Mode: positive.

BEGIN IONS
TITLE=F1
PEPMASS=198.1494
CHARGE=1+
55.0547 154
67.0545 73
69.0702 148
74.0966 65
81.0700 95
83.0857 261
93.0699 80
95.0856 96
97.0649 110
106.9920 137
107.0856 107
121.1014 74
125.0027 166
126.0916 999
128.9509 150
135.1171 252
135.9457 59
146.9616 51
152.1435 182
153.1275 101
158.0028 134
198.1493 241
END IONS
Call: Ion formula probably C11H20NO2+. RT = 194 s.
Peak formulas, by exact mass: 55.0547: C4H7+; 67.0545: C5H7+; 69.0702: C5H9+; 74.0966: C4H12N+; 81.0700: C6H9+; 83.0857: C6H11+; 93.0699: C7H9+; 95.0856: C7H11+; 97.0649: C6H9O+; 107.0856: C8H11+ (loss of C3H9NO2); 121.1014: C9H13+ (loss of C2H7NO2); 126.0916: C7H12NO+ (loss of C4H8O); 135.1171: C10H15+ (loss of CH5NO2); 152.1435: C10H18N+ (loss of CH2O2); 153.1275: C10H17O+ (loss of CH3NO); 198.1493: precursor

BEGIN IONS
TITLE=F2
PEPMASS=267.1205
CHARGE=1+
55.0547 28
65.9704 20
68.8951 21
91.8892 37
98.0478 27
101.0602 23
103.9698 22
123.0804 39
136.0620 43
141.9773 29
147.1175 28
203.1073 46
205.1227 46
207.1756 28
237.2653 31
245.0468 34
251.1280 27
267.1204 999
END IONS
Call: Ion formula C12H20NaO5+; adduct and structure open. This ion alone may not settle the call. RT = 195 s

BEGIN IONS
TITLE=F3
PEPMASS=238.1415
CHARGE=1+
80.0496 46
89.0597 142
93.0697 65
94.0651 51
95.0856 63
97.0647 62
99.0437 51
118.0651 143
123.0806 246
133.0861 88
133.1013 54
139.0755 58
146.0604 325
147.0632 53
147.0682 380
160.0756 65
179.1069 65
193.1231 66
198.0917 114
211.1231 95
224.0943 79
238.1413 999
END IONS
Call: Ion formula C11H21NNaO3+; adduct and structure open. This ion alone may not settle the call. RT = 195 s

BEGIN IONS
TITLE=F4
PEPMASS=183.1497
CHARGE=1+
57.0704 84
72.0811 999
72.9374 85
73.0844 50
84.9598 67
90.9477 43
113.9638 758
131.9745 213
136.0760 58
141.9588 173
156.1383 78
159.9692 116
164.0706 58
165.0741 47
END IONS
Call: Ion C10H19N2O+, likely [M+H]+ of C10H18N2O; structure open. Much of the strong signal is not assigned to this ion. RT = 196 s

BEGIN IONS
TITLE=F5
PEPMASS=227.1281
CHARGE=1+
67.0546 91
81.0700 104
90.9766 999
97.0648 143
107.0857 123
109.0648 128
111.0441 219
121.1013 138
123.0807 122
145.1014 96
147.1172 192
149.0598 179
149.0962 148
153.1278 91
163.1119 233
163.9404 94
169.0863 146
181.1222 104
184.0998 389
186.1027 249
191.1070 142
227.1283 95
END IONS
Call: Ion formula C12H19O4+; adduct and structure open. May be an in-source fragment. RT = 197 s.
Peak formulas, by exact mass: 67.0546: C5H7+; 81.0700: C6H9+; 97.0648: C6H9O+; 107.0857: C8H11+; 109.0648: C7H9O+; 111.0441: C6H7O2+; 121.1013: C9H13+; 123.0807: C8H11O+; 145.1014: C11H13+ (loss of CH6O4); 147.1172: C11H15+ (loss of CH4O4); 149.0598: C9H9O2+ (loss of C3H10O2); 149.0962: C10H13O+ (loss of C2H6O3); 153.1278: C10H17O+ (loss of C2H2O3); 163.1119: C11H15O+ (loss of CH2O2 + H2O); 169.0863: C9H13O3+ (loss of C3H6O); 181.1222: C11H17O2+ (loss of CH2O2); 191.1070: C12H15O2+ (loss of 2 H2O); 227.1283: precursor

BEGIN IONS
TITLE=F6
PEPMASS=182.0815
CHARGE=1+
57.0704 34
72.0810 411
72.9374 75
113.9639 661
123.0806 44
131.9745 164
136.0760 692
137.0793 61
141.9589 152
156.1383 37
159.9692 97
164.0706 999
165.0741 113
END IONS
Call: Ion formula probably C9H12NO3+. RT = 197 s.
Peak formulas, by exact mass: 123.0806: C8H11O+ (loss of CHNO2); 136.0760: C8H10NO+ (loss of CH2O2); 164.0706: C9H10NO2+ (loss of H2O)

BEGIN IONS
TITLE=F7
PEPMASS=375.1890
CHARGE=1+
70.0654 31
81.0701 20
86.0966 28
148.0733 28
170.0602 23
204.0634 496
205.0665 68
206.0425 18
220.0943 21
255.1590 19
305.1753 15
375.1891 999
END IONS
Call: Ion formula probably C18H28N2NaO5+. RT = 197 s.
Peak formulas, by exact mass: 70.0654: C4H8N+; 81.0701: C6H9+; 86.0966: C5H12N+; 148.0733: C7H11NNaO+; 170.0602: C11H8NO+; 204.0634: C9H11NNaO3+; 220.0943: C10H15NNaO3+; 375.1891: precursor

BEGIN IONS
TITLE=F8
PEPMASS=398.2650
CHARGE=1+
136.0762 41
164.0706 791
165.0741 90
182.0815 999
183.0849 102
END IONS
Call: Tentative formulas, best first: C20H36N3O5+, score 0.90. The first would be C20H35N3O5 as [M+H]+. If C20H36N3O5+: assigned ions: 182.0815 C9H12NO3+, 164.0706 C9H10NO2+, 136.0762 C8H10NO+. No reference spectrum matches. RT = 198 s

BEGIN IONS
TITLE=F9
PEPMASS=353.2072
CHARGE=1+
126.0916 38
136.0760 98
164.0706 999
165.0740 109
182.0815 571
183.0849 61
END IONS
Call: Ion formula probably C18H29N2O5+. RT = 199 s.
Peak formulas, by exact mass: 136.0760: C8H10NO+; 164.0706: C9H10NO2+; 182.0815: C9H12NO3+

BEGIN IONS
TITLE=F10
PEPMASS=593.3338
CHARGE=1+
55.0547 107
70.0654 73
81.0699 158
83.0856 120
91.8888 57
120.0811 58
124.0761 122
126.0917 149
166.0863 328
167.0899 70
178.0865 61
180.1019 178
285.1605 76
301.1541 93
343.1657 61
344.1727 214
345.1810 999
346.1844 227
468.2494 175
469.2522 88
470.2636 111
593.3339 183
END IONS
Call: [M+H]+ of C33H44N4O6; best candidate, uncertain: Urobilinogen, CCC1=C(C)C(Cc2[nH]c(Cc3[nH]c(CC4NC(=O)C(C)=C4CC)c(C)c3CCC(=O)O)c(CCC(=O)O)c2C)NC1=O. Class: Tetrapyrroles and derivatives. RT = 199 s.
Structure candidates for C33H44N4O6 [M+H]+, most likely first: Urobilinogen, CCC1=C(C)C(Cc2[nH]c(Cc3[nH]c(CC4NC(=O)C(C)=C4CC)c(C)c3CCC(=O)O)c(CCC(=O)O)c2C)NC1=O (0.52); not listed (0.48)
Peak formulas, by exact mass: 55.0547: C4H7+; 70.0654: C4H8N+; 81.0699: C6H9+; 83.0856: C6H11+; 120.0811: C8H10N+; 124.0761: C7H10NO+; 126.0917: C7H12NO+; 166.0863: C9H12NO2+; 178.0865: C10H12NO2+; 180.1019: C10H14NO2+; 285.1605: C17H21N2O2+; 301.1541: C17H21N2O3+; 343.1657: C19H23N2O4+; 344.1727: C19H24N2O4+•; 345.1810: C19H25N2O4+; 468.2494: C26H34N3O5+; 593.3339: precursor

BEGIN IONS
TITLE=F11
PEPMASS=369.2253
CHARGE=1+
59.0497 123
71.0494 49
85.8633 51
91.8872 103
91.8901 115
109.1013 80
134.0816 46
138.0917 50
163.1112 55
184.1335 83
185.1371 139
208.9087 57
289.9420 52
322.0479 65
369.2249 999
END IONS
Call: Ion formula probably C18H34NaO6+. This ion alone may not settle the call. RT = 203 s

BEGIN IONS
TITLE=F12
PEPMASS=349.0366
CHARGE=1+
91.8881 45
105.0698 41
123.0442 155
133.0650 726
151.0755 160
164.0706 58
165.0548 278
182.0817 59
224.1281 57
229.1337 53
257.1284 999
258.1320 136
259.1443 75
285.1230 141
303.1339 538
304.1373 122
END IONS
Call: Ion formula C12H14KN4O4S+; adduct and structure open. This ion alone may not settle the call. Much of the strong signal is not assigned to this ion. RT = 204 s

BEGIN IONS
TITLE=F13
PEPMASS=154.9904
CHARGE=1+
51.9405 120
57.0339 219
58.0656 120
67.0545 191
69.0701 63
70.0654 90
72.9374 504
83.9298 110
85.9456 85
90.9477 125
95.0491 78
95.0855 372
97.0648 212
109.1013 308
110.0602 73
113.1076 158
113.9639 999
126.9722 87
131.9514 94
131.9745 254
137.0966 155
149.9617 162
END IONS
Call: Reads as iron adduct ion (FeC4H7N2O+). RT = 204 s

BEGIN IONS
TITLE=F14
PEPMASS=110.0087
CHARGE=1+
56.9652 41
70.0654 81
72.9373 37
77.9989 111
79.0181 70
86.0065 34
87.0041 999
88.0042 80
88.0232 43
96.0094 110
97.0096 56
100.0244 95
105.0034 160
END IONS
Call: Reads as magnesium adduct ion (MgC3H4NO2+). RT = 204 s

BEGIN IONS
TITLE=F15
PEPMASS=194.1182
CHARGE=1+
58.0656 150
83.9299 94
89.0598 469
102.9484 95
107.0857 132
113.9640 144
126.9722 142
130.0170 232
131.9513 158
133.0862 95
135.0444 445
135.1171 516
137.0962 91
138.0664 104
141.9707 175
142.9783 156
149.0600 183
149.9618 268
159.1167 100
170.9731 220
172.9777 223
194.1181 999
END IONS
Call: Ion formula probably C11H16NO2+. This scan alone may not settle the call. RT = 206 s

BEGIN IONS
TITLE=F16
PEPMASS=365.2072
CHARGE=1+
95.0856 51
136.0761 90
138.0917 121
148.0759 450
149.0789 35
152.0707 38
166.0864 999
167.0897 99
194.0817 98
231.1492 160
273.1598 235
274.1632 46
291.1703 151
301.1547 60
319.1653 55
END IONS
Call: Ion formula probably C19H29N2O5+. RT = 206 s.
Peak formulas, by exact mass: 95.0856: C7H11+; 136.0761: C8H10NO+; 138.0917: C8H12NO+; 148.0759: C9H10NO+; 166.0864: C9H12NO2+; 194.0817: C10H12NO3+; 231.1492: C14H19N2O+; 273.1598: C16H21N2O2+ (loss of C3H8O3); 291.1703: C16H23N2O3+ (loss of C3H6O2); 301.1547: C17H21N2O3+ (loss of C2H8O2); 319.1653: C17H23N2O4+ (loss of C2H6O)

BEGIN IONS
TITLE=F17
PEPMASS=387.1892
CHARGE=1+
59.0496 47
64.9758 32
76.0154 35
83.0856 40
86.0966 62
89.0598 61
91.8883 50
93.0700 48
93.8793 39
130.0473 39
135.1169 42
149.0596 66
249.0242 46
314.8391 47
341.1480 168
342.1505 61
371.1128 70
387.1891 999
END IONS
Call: Ion formula probably C19H28N2NaO5+. This scan alone may not settle the call. RT = 207 s.
Peak formulas, by exact mass: 59.0496: C3H7O+; 76.0154: C3H3NNa+; 83.0856: C6H11+; 86.0966: C5H12N+; 93.0700: C7H9+; 130.0473: C3H9NNaO3+; 135.1169: C10H15+; 149.0596: C9H9O2+; 341.1480: C17H22N2NaO4+ (loss of C2H6O); 387.1891: precursor

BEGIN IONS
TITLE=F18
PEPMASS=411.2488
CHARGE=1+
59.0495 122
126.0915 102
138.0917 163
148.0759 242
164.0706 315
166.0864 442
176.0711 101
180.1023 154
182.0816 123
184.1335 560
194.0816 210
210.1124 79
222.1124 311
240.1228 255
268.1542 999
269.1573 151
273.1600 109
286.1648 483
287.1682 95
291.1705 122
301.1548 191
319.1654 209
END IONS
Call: Ion formula probably C21H35N2O6+. RT = 208 s.
Peak formulas, by exact mass: 59.0495: C3H7O+; 126.0915: C7H12NO+; 138.0917: C8H12NO+; 148.0759: C9H10NO+; 164.0706: C9H10NO2+; 166.0864: C9H12NO2+; 176.0711: C10H10NO2+; 180.1023: C10H14NO2+; 182.0816: C9H12NO3+; 184.1335: C10H18NO2+; 194.0816: C10H12NO3+; 210.1124: C11H16NO3+; 222.1124: C12H16NO3+; 240.1228: C12H18NO4+; 268.1542: C14H22NO4+; 286.1648: C14H24NO5+; 291.1705: C16H23N2O3+

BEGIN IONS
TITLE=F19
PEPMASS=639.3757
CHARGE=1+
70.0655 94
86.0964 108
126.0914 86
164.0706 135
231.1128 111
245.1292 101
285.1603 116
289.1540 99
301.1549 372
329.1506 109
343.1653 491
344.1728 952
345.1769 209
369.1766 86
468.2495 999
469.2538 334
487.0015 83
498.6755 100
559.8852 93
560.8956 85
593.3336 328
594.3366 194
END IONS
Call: Ion formula probably C35H51N4O7+. Class: Tetrapyrroles and derivatives. RT = 209 s.
Peak formulas, by exact mass: 70.0655: C4H8N+; 86.0964: C5H12N+; 126.0914: C7H12NO+; 164.0706: C9H10NO2+; 231.1128: C13H15N2O2+; 245.1292: C14H17N2O2+; 285.1603: C17H21N2O2+; 301.1549: C17H21N2O3+; 329.1506: C18H21N2O4+; 343.1653: C19H23N2O4+; 344.1728: C19H24N2O4+•; 369.1766: C16H25N4O6+; 468.2495: C26H34N3O5+; 593.3336: C33H45N4O6+ (loss of C2H6O)

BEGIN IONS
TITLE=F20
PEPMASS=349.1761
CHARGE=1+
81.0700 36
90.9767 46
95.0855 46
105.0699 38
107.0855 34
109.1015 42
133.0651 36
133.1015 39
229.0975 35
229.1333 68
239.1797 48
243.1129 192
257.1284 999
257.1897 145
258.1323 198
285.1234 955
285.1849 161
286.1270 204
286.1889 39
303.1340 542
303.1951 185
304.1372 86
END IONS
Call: Ion formula probably C18H25N2O5+. RT = 209 s.
Peak formulas, by exact mass: 95.0855: C7H11+; 109.1015: C8H13+; 229.1333: C14H17N2O+; 243.1129: C14H15N2O2+; 257.1284: C15H17N2O2+ (loss of C3H8O3); 285.1234: C16H17N2O3+ (loss of C2H8O2); 303.1340: C16H19N2O4+ (loss of C2H6O)

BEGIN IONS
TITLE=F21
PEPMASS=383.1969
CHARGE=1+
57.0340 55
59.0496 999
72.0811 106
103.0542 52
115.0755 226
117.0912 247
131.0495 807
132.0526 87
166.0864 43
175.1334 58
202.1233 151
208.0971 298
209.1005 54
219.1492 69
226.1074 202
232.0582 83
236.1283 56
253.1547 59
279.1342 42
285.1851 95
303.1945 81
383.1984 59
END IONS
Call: Ion formula probably C22H27N2O4+. RT = 209 s.
Peak formulas, by exact mass: 57.0340: C3H5O+; 59.0496: C3H7O+; 72.0811: C4H10N+; 103.0542: C8H7+; 115.0755: C6H11O2+; 117.0912: C6H13O2+; 131.0495: C9H7O+; 166.0864: C9H12NO2+; 175.1334: C9H19O3+; 202.1233: C13H16NO+; 208.0971: C11H14NO3+; 219.1492: C13H19N2O+; 226.1074: C11H16NO4+; 236.1283: C13H18NO3+; 253.1547: C13H21N2O3+; 279.1342: C14H19N2O4+; 285.1851: C19H25O2+ (loss of C3H2N2O2); 383.1984: precursor

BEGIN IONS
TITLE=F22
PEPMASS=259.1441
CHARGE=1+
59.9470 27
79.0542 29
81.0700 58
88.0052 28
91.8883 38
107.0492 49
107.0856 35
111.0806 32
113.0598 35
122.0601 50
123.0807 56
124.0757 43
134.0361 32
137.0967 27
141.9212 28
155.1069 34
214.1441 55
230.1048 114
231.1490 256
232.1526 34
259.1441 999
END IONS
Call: Ion C15H19N2O2+, likely [M+H]+ of C15H18N2O2; structure open. RT = 210 s.
Structure candidates for C15H18N2O2 [M+H]+, most likely first: CCC1=C(C)C(=O)NC1=Cc1[nH]c(C)c(C=O)c1C (0.09); CCC1=C(C)C(=O)NC1=Cc1[nH]c(C=O)c(C)c1C (0.07); C=CC1=C(C)C(=CC2=C(C)C(CC)C(=O)N2)NC1=O (in silico) (0.05); C=CC1=C(C)C(=O)NC1=CC1=C(C)C(CC)C(=O)N1 (in silico) (0.04); not listed (0.75)
Peak formulas, by exact mass: 79.0542: C6H7+; 81.0700: C6H9+; 107.0492: C7H7O+; 107.0856: C8H11+; 111.0806: C7H11O+; 113.0598: C6H9O2+; 122.0601: C7H8NO+; 123.0807: C8H11O+; 124.0757: C7H10NO+; 134.0361: C8H6O2+•; 137.0967: C9H13O+; 155.1069: C9H15O2+; 230.1048: C13H14N2O2+•; 231.1490: C14H19N2O+ (loss of CO); 259.1441: precursor
